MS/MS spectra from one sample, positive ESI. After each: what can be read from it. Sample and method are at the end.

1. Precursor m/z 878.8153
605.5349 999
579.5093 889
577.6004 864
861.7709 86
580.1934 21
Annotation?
Tentative composition C55H108NO6+. Retention time: 1719 s.

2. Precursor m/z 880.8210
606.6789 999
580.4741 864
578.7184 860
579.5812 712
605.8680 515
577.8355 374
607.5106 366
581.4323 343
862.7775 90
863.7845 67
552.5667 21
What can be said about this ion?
Tentative composition C55H108NO6+. What was isolated is the M+2 isotope of that ion. Retention time: 1712 s.

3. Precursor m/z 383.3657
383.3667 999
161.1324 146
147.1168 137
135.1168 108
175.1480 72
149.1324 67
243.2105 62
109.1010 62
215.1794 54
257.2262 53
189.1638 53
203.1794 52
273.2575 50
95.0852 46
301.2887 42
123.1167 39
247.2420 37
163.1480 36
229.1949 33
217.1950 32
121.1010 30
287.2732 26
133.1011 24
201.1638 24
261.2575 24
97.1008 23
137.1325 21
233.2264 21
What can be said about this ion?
Fragment formulas: 161.1324 C12H17+, 147.1168 C11H15+, 135.1168 C10H15+. Composition C28H47+; not identified further. Likely class: Steroids and steroid derivatives. Retention time: 1715 s.
Structure candidates, most likely first: Campesterol, CC(C)C(C)CCC(C)C1CCC2C3CC=C4CC(O)CCC4(C)C3CCC12C as [M+H-H2O]+ 0.30 | 6alpha-hydroxycampestanol, CC(C)C(C)CCC(C)C1CCC2C3CC(O)C4CC(O)CCC4(C)C3CCC12C as [M+H-2H2O]+ 0.04 | none of these 0.66

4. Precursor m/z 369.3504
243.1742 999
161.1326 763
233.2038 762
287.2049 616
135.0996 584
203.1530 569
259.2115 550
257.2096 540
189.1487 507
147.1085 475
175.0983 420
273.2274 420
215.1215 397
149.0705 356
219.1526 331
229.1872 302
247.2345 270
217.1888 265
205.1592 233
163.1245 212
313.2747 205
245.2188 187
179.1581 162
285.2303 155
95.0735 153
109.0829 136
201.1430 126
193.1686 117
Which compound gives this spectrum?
Composition C27H45+; not identified further. This scan alone may not settle the call. Some main peaks are unassigned, so the spectrum may be mixed. Retention time: 1717 s.

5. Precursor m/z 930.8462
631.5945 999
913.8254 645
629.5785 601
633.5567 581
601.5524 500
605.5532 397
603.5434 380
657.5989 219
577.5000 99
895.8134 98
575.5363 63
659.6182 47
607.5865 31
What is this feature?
Fragments: 895.8134 C59H107O5+, 659.6182 C40H83O6+, 601.5524 C40H73O3+. Composition C59H112NO6+; not identified further. Retention time: 1720 s.

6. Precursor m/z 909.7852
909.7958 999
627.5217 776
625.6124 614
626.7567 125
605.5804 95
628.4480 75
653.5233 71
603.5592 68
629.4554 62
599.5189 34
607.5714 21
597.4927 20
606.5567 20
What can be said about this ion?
Composition C57H106NaO6+; not identified further. This scan alone may not settle the call. Retention time: 1718 s.

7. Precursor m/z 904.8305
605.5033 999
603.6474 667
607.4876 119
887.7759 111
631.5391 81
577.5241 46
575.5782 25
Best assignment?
Composition C57H110NO6+; not identified further. Likely class: Glycerolipids. This scan alone may not settle the call. Retention time: 1719 s.

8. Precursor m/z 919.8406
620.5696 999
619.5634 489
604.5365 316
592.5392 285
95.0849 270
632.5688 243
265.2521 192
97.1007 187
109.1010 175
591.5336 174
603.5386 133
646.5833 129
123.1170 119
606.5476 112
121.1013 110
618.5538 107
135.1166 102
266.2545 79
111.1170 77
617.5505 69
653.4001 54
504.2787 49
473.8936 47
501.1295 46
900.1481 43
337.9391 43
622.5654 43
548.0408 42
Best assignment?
Composition C57H111N2O6+; not identified further. Another ion of the same compound would help confirm this. Retention time: 1722 s.

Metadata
Organism or sample type: Homo sapiens
Preparation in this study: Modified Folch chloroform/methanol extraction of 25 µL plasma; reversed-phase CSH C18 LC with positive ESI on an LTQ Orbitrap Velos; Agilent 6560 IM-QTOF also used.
Extract: modified Folch chloroform/methanol
Material: plasma
Method: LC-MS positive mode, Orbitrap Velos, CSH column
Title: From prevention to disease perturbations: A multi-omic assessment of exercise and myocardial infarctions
